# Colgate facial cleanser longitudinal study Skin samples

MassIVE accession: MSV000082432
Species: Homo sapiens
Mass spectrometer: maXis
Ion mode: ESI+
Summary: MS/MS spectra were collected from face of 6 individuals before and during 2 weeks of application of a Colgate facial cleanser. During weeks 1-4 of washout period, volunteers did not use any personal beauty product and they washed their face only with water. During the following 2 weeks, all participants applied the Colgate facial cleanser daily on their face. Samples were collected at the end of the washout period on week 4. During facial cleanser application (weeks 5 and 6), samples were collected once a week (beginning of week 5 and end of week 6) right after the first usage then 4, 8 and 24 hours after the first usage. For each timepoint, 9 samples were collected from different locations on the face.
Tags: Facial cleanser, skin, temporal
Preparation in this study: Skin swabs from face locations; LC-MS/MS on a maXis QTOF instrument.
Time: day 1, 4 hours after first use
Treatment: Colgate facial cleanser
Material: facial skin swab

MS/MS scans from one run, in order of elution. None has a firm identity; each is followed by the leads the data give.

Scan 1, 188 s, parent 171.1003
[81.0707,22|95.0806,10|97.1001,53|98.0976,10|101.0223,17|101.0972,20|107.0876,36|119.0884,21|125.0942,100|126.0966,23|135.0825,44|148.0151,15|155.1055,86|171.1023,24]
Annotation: Ion formula C9H15O3+; adduct and structure open. A better scan would help confirm this.

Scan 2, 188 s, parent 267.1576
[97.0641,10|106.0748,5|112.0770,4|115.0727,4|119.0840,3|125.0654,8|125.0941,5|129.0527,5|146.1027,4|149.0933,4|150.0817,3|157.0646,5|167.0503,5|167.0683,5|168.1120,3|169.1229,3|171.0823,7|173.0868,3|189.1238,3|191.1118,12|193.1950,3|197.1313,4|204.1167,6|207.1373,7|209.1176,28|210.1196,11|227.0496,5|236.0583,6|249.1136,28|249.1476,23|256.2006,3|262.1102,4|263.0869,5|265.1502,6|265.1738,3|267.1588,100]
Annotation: Tentative composition C15H23O4+.

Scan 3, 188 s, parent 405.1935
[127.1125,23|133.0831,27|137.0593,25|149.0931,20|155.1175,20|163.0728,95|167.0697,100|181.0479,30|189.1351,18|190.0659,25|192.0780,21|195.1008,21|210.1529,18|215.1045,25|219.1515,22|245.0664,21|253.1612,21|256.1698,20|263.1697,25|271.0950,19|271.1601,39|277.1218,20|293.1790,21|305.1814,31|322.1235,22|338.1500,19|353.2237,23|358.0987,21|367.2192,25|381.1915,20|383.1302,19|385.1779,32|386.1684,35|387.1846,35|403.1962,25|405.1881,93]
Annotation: Tentative composition C22H29O7+. A better scan would help confirm this. Some main peaks are unassigned, so the spectrum may be mixed.

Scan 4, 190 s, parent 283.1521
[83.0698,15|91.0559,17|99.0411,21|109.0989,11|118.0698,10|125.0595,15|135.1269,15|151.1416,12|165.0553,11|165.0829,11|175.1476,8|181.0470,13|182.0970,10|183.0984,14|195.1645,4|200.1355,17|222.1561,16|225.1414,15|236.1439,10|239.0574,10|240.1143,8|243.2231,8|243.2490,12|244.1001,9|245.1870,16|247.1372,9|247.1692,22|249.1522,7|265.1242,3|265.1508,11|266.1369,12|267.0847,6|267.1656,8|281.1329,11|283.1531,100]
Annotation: Tentative composition C15H23O5+. A better scan would help confirm this. Some main peaks are unassigned, so the spectrum may be mixed.

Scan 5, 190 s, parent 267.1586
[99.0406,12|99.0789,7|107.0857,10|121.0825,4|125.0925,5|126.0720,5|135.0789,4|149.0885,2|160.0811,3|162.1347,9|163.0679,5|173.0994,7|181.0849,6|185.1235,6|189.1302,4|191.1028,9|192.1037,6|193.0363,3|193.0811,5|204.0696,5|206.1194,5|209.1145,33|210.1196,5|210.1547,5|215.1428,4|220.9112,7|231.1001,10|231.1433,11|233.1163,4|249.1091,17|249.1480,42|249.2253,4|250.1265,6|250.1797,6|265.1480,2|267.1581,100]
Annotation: Ion C15H23O4+, likely [M+H]+ of C15H22O4; structure open.

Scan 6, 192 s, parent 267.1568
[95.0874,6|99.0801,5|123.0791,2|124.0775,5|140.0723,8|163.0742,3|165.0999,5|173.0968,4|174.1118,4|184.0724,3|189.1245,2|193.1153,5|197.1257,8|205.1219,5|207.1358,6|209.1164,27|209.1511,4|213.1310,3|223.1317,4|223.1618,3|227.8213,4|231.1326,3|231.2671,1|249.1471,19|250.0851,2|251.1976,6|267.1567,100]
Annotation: Ion C15H23O4+, likely [M+H]+ of C15H22O4; structure open. A better scan would help confirm this.
Chance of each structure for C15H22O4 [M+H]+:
isonordoperoxide, CC1CC(=O)C2=C1C(O)C1(C(C)C)CCC2(C)OO1 12%
C=C(C)C1CC2OC2(C)C(=O)C12COC(C)(C)OC2 3%
CC(C)C(=O)C1CC(C)(O)C2=C(C(C)CC2=O)C1O 3%
none of these 82%
Assigned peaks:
m/z 99.0801 C6H11O+
m/z 123.0791 C8H11O+
m/z 163.0742 C10H11O2+
m/z 173.0968 C12H13O+ (C3H10O3 lost)
m/z 205.1219 C13H17O2+ (C2H6O2 lost)
m/z 209.1164 C12H17O3+ (C3H6O lost)
m/z 223.1317 C13H19O3+ (C2H4O lost)
m/z 249.1471 C15H21O3+ (H2O lost)
m/z 267.1567 precursor

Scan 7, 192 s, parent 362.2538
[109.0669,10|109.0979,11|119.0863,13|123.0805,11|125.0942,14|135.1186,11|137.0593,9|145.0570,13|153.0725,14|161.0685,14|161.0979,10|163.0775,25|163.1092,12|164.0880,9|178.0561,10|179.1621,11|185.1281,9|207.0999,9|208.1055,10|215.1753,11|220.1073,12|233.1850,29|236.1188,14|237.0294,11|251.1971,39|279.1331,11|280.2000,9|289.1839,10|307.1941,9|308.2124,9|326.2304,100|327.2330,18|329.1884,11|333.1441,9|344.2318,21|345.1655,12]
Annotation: Tentative composition C18H36NO6+. A better scan would help confirm this. Some main peaks are unassigned, so the spectrum may be mixed.

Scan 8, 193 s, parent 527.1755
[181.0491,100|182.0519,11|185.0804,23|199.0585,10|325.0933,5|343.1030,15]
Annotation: [M+H]+ of C24H30O13; a weak lead is COc1cc(C(=O)OCC2OC(Oc3cc(OC)c(OC)c(OC)c3)C(O)C(O)C2O)cc(OC)c1O or something close to it. Likely class: Tannins.
Chance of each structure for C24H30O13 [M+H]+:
COc1cc(C(=O)OCC2OC(Oc3cc(OC)c(OC)c(OC)c3)C(O)C(O)C2O)cc(OC)c1O 12%
COc1cc(OC)c(OC2OC(COC(=O)c3cc(OC)c(O)c(OC)c3)C(O)C(O)C2O)c(OC)c1 (in silico) 4%
none of these 84%
Assigned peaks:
m/z 181.0491 C9H9O4+
m/z 185.0804 C9H13O4+
m/z 199.0585 C9H11O5+
m/z 325.0933 C15H17O8+
m/z 343.1030 C15H19O9+

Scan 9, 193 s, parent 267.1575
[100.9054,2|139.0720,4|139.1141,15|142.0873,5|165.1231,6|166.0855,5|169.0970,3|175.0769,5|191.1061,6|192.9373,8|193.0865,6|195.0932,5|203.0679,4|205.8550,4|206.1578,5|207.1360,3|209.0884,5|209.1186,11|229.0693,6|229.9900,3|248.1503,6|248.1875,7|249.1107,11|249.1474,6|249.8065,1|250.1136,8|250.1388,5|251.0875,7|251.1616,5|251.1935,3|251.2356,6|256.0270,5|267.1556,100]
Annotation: Mass differences fit H2O to 249.1474, C2H4O2 to 207.1360.

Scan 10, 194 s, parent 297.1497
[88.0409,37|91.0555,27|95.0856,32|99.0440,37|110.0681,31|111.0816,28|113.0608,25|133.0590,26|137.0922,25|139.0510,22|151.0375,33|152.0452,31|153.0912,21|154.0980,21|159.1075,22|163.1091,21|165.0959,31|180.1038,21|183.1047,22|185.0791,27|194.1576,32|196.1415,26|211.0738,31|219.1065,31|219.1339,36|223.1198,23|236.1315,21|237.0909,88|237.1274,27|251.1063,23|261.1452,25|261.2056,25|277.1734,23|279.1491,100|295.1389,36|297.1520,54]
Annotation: Mass differences fit C2H4O2 to 237.1274. Small ions: 113.0608 C6H9O2+, 95.0856 C7H11+.

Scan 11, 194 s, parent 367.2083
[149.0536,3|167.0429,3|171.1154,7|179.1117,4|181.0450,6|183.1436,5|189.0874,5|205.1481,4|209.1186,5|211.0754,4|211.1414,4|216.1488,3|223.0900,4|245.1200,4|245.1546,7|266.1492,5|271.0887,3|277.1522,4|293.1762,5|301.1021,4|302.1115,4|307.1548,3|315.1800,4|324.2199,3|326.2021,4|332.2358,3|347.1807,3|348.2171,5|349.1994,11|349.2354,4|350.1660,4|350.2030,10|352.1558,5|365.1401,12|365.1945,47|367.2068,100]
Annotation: Tentative composition C18H32NaO6+.

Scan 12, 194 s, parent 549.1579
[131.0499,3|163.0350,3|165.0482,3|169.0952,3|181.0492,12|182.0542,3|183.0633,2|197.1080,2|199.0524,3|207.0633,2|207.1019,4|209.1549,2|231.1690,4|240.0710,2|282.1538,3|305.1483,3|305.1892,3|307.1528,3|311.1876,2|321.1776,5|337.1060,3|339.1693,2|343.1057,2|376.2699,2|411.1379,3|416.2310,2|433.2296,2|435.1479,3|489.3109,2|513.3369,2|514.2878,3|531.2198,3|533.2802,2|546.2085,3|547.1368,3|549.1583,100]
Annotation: Tentative composition C24H30NaO13+. A better scan would help confirm this.

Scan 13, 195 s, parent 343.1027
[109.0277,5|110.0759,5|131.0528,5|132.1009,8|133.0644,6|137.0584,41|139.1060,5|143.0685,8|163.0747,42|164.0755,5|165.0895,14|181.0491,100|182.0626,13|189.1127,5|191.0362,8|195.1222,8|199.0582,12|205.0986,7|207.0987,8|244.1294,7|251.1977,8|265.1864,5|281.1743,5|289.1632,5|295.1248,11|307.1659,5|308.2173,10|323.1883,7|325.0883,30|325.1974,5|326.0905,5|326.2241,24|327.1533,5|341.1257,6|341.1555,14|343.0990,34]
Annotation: Tentative composition C15H19O9+.
Assigned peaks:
m/z 109.0277 C6H5O2+
m/z 133.0644 C9H9O+
m/z 137.0584 C8H9O2+
m/z 163.0747 C10H11O2+
m/z 165.0895 C10H13O2+
m/z 181.0491 C9H9O4+
m/z 199.0582 C9H11O5+
m/z 343.0990 precursor

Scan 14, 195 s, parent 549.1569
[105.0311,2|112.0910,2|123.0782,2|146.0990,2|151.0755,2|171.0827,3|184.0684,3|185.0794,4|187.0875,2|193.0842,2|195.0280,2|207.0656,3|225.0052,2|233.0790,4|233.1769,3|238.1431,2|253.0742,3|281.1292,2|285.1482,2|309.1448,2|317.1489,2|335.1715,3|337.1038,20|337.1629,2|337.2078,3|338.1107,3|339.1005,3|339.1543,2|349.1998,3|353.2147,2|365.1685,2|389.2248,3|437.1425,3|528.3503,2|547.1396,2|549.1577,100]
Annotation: Tentative composition C24H30NaO13+. A better scan would help confirm this.
Assigned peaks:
m/z 105.0311 C5H6NaO+
m/z 123.0782 C6H12NaO+
m/z 151.0755 C9H11O2+
m/z 195.0280 C9H7O5+
m/z 207.0656 C11H11O4+
m/z 285.1482 C18H21O3+
m/z 309.1448 C18H22NaO3+
m/z 317.1489 C20H22NaO2+
m/z 337.1038 C18H18NaO5+
m/z 339.1543 C19H24NaO4+
m/z 549.1577 precursor

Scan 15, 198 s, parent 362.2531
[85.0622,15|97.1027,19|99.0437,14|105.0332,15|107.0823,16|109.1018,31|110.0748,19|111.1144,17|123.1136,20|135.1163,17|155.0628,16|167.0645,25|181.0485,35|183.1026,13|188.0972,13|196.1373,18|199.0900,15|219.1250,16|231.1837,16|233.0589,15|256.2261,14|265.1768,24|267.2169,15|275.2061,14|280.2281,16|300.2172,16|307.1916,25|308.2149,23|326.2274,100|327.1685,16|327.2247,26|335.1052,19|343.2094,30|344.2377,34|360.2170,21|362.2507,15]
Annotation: Tentative composition C18H36NO6+. A better scan would help confirm this. Some main peaks are unassigned, so the spectrum may be mixed.

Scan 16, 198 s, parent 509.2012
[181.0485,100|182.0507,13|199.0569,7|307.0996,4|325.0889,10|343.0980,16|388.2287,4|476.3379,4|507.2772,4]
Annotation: Tentative composition C25H33O11+. A better scan would help confirm this.
Assigned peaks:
m/z 181.0485 C9H9O4+
m/z 307.0996 C12H19O9+
m/z 325.0889 C15H17O8+
